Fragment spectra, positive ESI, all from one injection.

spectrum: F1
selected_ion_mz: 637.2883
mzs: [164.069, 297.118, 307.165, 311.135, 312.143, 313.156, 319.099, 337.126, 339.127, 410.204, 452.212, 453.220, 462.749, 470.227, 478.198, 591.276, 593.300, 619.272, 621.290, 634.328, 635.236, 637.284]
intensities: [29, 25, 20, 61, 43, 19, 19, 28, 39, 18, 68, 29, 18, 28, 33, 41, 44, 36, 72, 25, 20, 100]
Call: C33H41N4O9+; most likely C33H40N4O9 as [M+H]+. No structure assigned. A better scan would help confirm this. Observed at 192 s.
Annotated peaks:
637.284 = precursor
619.272 = C33H39N4O8+ (H2O lost)
593.300 = C32H41N4O7+ (CO2 lost)
591.276 = C32H39N4O7+ (CH2O2 lost)
410.204 = C23H28N3O4+
339.127 = C14H19N4O6+
312.143 = C15H22NO6+

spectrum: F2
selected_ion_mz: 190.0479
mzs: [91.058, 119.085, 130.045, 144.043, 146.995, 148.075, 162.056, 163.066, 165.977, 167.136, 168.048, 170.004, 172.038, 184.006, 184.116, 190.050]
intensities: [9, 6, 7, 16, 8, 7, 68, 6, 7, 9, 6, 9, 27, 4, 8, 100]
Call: [M+H]+ of C10H7NO3; best candidate, uncertain: Kynurenic acid, O=C(O)c1cc(=O)c2ccccc2[nH]1. A better scan would help confirm this. Observed at 191 s.
Candidates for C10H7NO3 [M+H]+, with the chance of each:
Kynurenic acid, O=C(O)c1cc(=O)c2ccccc2[nH]1, p=0.51
8-hydroxy-2-quinolinecarboxylic acid, O=C(O)c1ccc2cccc(O)c2n1, p=0.09
other, p=0.40
Annotated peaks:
190.050 = precursor
172.038 = C10H6NO2+ (H2O lost)
162.056 = C9H8NO2+ (CO lost)
144.043 = C9H6NO+ (CH2O2 lost)

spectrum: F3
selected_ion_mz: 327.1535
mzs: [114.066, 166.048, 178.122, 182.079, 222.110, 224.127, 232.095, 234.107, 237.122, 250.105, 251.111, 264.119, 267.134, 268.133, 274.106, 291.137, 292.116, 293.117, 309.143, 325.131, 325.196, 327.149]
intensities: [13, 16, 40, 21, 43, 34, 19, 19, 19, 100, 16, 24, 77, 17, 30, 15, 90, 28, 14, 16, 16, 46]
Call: Best ion formula, uncertain: C15H23N2O6+. Observed at 176 s.
Annotated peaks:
309.143 = C15H21N2O5+ (H2O lost)
292.116 = C15H18NO5+ (H2O + NH3 lost)
274.106 = C15H16NO4+ (2 H2O + NH3 lost)
267.134 = C13H19N2O4+ (C2H4O2 lost)
250.105 = C13H16NO4+ (C2H7NO2 lost)
237.122 = C12H17N2O3+ (C3H6O3 lost)
232.095 = C13H14NO3+ (C2H9NO3 lost)
224.127 = C12H18NO3+ (C3H5NO3 lost)
222.110 = C12H16NO3+ (C3H7NO3 lost)
182.079 = C9H12NO3+ (C6H11NO3 lost)
178.122 = C11H16NO+ (C4H7NO5 lost)
166.048 = C8H8NO3+ (C7H15NO3 lost)

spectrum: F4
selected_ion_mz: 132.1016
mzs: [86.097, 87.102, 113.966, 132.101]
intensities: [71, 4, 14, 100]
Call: [M+H]+ of C6H13NO2; a weak lead is Leucine, CC(C)CC(N)C(=O)O or something close to it. Likely class: Carboxylic acids and derivatives. Observed at 179 s.
Candidates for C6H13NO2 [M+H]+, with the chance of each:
Leucine, CC(C)CC(N)C(=O)O, p=0.61
Isoleucine, CCC(C)C(N)C(=O)O, p=0.07
other, p=0.32
Annotated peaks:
132.101 = precursor
86.097 = C5H12N+ (CH2O2 lost)

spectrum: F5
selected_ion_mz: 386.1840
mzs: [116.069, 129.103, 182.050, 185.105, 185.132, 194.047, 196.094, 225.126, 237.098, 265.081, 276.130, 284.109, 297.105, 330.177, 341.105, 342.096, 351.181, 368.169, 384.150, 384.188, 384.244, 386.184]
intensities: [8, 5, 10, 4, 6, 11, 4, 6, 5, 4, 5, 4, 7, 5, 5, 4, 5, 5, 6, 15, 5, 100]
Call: By mass alone: 129.103 C6H13N2O+, 116.069 C5H10NO2+. Observed at 190 s.

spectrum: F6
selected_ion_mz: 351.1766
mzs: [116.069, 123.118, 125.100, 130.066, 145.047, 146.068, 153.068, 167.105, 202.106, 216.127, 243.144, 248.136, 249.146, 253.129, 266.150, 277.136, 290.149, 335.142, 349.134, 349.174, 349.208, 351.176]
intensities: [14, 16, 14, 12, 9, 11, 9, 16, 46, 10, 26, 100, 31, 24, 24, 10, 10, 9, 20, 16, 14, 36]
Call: By mass alone: 123.118 C9H15+, 116.069 C5H10NO2+. Observed at 175 s.

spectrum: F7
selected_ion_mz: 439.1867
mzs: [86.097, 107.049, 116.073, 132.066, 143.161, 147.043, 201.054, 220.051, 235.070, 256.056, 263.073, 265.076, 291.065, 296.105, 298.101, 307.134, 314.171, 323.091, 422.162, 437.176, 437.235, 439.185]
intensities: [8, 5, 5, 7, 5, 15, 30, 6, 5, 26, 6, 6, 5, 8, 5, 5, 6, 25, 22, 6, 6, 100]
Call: Best ion formula, uncertain: C24H27N2O6+. A better scan would help confirm this. Observed at 180 s.
Annotated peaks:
439.185 = precursor
422.162 = C24H24NO6+ (NH3 lost)
323.091 = C19H15O5+ (C5H12N2O lost)
314.171 = C19H24NO3+ (C5H3NO3 lost)
296.105 = C21H14NO+ (C3H13NO5 lost)
291.065 = C18H11O4+ (C6H16N2O2 lost)
235.070 = C11H11N2O4+
201.054 = C12H9O3+
147.043 = C9H7O2+
132.066 = C5H10NO3+
107.049 = C7H7O+
86.097 = C5H12N+

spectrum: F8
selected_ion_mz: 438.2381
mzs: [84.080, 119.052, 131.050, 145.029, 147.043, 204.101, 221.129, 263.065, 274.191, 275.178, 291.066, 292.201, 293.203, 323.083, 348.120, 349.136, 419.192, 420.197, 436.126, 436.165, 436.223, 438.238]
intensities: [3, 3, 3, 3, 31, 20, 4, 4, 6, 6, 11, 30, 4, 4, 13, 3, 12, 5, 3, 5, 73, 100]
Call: Ion formula C25H32N3O4+; adduct and structure open. Observed at 185 s.

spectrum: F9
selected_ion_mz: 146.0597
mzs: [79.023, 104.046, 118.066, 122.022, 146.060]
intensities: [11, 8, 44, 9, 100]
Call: Best ion formula, uncertain: C9H8NO+. Observed at 187 s.
Annotated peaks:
146.060 = precursor
118.066 = C8H8N+ (CO lost)

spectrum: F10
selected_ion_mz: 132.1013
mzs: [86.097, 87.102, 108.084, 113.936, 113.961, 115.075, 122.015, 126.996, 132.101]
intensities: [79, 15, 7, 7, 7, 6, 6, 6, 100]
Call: [M+H]+ of C6H13NO2; a weak lead is Leucine, CC(C)CC(N)C(=O)O or something close to it. Observed at 182 s.
Candidates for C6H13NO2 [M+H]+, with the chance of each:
Leucine, CC(C)CC(N)C(=O)O, p=0.60
Isoleucine, CCC(C)C(N)C(=O)O, p=0.07
other, p=0.33
Annotated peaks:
132.101 = precursor
115.075 = C6H11O2+ (NH3 lost)
86.097 = C5H12N+ (CH2O2 lost)

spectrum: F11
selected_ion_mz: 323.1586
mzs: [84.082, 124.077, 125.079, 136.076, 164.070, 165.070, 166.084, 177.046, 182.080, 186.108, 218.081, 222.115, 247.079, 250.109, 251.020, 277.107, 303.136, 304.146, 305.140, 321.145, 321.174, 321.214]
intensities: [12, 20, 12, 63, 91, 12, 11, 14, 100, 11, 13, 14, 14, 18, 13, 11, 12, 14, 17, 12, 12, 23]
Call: Best ion formula, uncertain: C16H23N2O5+. A better scan would help confirm this. Observed at 176 s.
Annotated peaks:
277.107 = C15H17O5+ (CH6N2 lost)
218.081 = C12H12NO3+ (C4H11NO2 lost)
182.080 = C9H12NO3+ (C7H11NO2 lost)
166.084 = C9H12NO2+ (C7H11NO3 lost)
165.070 = C13H9+ (C3H14N2O5 lost)
164.070 = C9H10NO2+ (C7H13NO3 lost)
136.076 = C8H10NO+ (C8H13NO4 lost)
124.077 = C7H10NO+ (C9H13NO4 lost)

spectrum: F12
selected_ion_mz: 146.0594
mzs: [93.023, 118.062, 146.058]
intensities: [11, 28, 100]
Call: Ion formula C9H8NO+; adduct and structure open. A better scan would help confirm this. Observed at 188 s.

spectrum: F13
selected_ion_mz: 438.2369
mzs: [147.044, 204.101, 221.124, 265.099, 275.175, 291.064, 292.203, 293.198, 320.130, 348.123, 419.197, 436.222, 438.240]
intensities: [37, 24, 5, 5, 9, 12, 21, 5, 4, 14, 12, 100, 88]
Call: Best ion formula, uncertain: C25H32N3O4+. Observed at 186 s.

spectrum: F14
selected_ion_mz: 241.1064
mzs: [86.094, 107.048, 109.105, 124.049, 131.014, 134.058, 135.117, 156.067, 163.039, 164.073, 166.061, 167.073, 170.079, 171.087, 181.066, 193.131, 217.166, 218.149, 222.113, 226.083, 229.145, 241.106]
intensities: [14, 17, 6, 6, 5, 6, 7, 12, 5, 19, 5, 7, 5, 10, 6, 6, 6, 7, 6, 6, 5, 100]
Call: Best ion formula, uncertain: C12H17O5+. This ion alone may not settle the call. Observed at 181 s.

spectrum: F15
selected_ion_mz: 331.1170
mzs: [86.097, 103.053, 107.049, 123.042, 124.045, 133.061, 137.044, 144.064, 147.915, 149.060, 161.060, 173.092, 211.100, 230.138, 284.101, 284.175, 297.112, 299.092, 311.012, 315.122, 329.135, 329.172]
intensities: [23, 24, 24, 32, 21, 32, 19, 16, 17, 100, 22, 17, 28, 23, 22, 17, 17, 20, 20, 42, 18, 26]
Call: Mass differences fit CH4O to 299.092. By mass alone: 86.097 C5H12N+. Commonly read as 86.097 (leucine or isoleucine immonium), though other structures fit. Observed at 182 s.

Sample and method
Source: Mus musculus
MS platform: maXis
Study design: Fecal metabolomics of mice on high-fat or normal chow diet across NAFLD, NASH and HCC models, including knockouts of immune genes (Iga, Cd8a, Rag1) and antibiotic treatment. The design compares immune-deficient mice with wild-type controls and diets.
Material: feces
Antibiotics: none
Extract: ethanol-water (9:1)
Treatment: normal chow diet
Time: 2 months
Method: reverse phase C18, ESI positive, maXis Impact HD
Strain: C57Bl/6
Data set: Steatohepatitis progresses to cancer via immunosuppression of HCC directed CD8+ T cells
